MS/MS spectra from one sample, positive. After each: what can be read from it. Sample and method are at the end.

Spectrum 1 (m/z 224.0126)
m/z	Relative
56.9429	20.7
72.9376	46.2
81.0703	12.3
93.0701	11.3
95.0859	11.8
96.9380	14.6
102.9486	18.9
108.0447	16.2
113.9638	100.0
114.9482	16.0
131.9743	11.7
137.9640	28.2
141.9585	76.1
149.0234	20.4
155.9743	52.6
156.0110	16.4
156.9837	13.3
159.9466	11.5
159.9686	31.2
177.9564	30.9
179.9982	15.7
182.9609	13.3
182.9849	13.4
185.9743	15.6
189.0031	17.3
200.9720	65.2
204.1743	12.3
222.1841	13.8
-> Likely inorganic or metal-containing ion. Eluted at 2.5 min.

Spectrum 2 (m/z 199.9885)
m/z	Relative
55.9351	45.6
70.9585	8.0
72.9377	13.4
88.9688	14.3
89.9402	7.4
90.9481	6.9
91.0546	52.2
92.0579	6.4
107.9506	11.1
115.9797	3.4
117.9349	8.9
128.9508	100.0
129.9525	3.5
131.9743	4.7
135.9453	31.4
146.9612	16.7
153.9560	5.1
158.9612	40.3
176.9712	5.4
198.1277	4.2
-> Likely inorganic or metal-containing ion. Eluted at 2.4 min.

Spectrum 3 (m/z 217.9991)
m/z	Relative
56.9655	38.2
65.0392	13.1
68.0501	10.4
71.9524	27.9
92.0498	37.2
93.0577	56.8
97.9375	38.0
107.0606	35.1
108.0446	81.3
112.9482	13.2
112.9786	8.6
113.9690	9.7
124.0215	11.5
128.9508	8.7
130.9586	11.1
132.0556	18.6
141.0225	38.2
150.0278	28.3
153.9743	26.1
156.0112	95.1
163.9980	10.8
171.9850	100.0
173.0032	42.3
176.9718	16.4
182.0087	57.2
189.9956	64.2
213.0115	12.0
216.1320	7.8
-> Likely inorganic or metal-containing ion. A better scan would help confirm this. Eluted at 2.3 min.

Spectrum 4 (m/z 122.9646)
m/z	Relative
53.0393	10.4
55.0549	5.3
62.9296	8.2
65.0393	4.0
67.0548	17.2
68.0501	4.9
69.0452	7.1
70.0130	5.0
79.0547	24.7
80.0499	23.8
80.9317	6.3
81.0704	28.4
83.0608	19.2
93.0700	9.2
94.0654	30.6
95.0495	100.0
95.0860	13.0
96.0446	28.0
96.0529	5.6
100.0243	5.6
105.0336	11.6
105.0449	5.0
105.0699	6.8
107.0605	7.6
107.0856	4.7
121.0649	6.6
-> No annotation. Eluted at 2.4 min.

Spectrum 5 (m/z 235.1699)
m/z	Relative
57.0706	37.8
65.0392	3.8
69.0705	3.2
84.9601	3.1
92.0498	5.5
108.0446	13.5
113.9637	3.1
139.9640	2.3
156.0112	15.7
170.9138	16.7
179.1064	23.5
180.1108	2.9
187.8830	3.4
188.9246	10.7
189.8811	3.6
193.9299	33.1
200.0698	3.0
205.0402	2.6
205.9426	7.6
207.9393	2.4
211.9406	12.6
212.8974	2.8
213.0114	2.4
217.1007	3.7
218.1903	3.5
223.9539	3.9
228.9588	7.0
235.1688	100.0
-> [M+H]+ of C15H22O2; a weak lead is 3,5-Ditert-butyl-4-hydroxybenzaldehyde, CC(C)(C)c1cc(C=O)cc(C(C)(C)C)c1O or something close to it. Eluted at 2.4 min.

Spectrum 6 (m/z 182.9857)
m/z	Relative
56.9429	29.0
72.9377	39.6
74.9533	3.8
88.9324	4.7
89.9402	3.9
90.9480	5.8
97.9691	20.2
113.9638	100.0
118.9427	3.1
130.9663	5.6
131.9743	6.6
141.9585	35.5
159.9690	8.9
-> Likely inorganic or metal-containing ion. Eluted at 2.5 min.

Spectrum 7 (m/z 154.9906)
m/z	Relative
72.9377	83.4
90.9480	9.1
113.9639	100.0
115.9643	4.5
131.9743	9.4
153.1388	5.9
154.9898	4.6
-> Likely inorganic or metal-containing ion. Eluted at 2.5 min.

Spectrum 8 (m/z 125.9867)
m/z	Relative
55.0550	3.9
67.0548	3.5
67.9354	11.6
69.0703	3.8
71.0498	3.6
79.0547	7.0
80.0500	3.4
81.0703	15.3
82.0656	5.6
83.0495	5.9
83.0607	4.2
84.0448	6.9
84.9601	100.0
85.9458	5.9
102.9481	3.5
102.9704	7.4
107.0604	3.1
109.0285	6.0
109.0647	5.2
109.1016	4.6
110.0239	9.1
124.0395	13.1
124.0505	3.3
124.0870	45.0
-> No confident match or formula. Eluted at 2.4 min.

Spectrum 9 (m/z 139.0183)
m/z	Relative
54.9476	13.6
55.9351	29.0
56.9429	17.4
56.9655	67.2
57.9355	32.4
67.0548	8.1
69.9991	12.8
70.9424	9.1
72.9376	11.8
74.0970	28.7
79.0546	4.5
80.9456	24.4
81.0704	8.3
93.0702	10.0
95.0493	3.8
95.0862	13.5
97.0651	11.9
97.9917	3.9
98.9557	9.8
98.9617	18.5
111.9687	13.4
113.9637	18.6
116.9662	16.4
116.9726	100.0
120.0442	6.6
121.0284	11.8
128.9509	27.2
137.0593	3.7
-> Likely inorganic or metal-containing ion. A better scan would help confirm this. Eluted at 2.4 min.

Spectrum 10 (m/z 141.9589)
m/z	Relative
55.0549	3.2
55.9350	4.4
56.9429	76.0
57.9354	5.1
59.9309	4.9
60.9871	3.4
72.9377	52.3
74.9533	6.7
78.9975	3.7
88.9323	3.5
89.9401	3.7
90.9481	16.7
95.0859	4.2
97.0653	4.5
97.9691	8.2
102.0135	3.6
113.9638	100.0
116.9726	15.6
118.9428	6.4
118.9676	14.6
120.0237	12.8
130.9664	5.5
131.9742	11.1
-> Likely inorganic or metal-containing ion. Eluted at 2.3 min.

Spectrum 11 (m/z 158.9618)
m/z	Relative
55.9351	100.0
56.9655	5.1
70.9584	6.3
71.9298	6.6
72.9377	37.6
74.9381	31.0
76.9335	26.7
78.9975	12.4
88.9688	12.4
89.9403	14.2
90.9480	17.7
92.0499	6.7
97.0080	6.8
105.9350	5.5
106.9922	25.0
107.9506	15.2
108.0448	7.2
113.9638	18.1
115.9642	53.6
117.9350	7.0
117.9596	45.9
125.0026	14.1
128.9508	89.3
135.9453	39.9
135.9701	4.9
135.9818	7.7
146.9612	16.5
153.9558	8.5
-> Likely inorganic or metal-containing ion. Eluted at 2.4 min.

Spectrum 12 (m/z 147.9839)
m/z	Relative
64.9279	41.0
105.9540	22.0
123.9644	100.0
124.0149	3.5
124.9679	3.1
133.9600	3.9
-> Likely inorganic or metal-containing ion. Eluted at 2.3 min.

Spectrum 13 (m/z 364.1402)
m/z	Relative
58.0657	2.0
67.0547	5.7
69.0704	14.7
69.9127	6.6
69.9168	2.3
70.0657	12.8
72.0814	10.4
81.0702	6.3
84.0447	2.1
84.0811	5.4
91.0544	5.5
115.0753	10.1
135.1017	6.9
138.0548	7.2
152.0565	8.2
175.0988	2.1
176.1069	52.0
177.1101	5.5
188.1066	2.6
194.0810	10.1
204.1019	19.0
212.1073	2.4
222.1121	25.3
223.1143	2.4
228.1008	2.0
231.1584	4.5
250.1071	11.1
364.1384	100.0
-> Candidate ion formulas, none certain: C18H22NO7+ (score 0.41, explains 82%). Low-mass fragments fit 138.0548 C7H8NO2+, 135.1017 C6H15O3+, 115.0753 C6H11O2+, 91.0544 C7H7+, 84.0811 C5H10N+, 81.0702 C6H9+, 72.0814 C4H10N+, 70.0657 C4H8N+, 69.0704 C5H9+, 67.0547 C5H7+. Commonly read as 70.0657 (proline immonium), though other structures fit. Eluted at 2.5 min.

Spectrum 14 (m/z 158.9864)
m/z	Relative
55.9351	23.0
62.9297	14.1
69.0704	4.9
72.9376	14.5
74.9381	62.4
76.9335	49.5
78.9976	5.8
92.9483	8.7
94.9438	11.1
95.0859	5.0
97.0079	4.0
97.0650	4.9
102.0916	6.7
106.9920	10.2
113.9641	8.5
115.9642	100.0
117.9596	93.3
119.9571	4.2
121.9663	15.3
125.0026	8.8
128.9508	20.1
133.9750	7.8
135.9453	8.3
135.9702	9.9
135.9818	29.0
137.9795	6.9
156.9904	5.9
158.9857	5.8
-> Likely inorganic or metal-containing ion. Eluted at 2.7 min.

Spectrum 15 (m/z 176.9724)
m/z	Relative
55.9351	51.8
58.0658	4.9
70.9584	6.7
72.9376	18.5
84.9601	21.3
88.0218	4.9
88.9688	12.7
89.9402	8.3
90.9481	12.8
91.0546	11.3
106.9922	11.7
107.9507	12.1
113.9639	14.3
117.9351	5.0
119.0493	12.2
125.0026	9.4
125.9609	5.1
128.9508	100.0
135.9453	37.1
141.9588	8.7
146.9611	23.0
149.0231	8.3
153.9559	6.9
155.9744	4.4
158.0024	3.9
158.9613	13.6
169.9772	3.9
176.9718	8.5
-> Likely inorganic or metal-containing ion. Eluted at 2.3 min.

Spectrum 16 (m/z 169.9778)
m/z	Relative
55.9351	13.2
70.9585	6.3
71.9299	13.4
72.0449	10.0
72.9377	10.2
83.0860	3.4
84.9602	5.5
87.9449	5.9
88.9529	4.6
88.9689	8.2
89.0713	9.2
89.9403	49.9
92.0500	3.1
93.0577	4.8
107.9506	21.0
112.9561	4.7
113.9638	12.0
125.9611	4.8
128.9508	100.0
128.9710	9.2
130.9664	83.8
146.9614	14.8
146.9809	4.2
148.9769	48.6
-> Likely inorganic or metal-containing ion. Eluted at 2.3 min.

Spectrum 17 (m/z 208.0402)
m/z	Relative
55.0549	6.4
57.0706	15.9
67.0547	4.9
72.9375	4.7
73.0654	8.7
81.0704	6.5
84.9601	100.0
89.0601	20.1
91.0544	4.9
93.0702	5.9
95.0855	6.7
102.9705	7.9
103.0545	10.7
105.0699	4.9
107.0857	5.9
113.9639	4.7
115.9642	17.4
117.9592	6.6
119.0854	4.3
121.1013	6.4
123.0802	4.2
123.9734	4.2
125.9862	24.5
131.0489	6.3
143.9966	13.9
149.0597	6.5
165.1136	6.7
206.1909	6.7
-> Low-mass fragments fit 131.0489 C9H7O+, 89.0601 C4H9O2+, 73.0654 C4H9O+. Commonly read as 89.0601 (polyethylene glycol unit), though other structures fit. Eluted at 2.5 min.

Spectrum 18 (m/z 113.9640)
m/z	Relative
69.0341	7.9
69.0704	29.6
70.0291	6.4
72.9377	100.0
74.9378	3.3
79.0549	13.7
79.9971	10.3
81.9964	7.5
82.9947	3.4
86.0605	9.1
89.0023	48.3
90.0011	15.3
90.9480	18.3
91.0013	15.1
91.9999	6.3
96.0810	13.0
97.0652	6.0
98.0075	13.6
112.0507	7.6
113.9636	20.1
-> Unassigned. Eluted at 2.6 min.

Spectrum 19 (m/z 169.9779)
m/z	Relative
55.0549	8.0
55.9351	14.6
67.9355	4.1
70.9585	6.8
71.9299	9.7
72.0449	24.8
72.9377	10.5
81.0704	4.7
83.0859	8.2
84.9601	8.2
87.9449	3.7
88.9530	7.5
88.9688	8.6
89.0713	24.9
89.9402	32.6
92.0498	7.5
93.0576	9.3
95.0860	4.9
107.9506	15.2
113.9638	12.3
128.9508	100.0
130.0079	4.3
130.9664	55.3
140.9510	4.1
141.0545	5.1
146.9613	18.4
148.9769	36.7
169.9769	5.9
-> Likely inorganic or metal-containing ion. Eluted at 2.4 min.

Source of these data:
Mass spectrometer: Q Exactive Plus
Run type: standard
Method: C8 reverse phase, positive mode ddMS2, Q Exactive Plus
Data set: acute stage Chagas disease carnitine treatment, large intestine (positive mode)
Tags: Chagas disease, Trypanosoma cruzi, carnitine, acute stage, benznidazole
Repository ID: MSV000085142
